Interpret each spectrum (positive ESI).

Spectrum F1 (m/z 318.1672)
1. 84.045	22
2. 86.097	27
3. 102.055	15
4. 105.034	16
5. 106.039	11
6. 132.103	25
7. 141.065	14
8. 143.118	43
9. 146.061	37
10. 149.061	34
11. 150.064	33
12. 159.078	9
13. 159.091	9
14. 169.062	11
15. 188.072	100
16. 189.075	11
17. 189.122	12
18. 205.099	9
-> By mass alone: 102.055 C4H8NO2+, 86.097 C5H12N+, 84.045 C4H6NO+. No confident formula. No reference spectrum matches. Retention time: 1.0 min.

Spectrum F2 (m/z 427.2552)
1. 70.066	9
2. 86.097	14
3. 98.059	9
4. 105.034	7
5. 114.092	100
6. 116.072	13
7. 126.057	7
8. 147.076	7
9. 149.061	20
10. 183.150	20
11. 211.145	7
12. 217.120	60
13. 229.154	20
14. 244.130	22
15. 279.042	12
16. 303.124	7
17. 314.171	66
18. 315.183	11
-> By mass alone: 147.076 C5H11N2O3+, 116.072 C5H10NO2+, 86.097 C5H12N+, 70.066 C4H8N+. No confident formula. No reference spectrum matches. Retention time: 1.1 min.

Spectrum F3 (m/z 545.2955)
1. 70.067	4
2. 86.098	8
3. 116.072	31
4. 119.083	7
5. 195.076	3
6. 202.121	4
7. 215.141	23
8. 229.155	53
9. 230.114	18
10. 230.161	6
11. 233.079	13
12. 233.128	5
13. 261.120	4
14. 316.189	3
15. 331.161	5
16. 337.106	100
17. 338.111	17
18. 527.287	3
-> By mass alone: 116.072 C5H10NO2+, 86.098 C5H12N+. No confident formula. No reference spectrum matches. Retention time: 1.2 min.

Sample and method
Species: Homo sapiens
Instrument: maXis
Preparation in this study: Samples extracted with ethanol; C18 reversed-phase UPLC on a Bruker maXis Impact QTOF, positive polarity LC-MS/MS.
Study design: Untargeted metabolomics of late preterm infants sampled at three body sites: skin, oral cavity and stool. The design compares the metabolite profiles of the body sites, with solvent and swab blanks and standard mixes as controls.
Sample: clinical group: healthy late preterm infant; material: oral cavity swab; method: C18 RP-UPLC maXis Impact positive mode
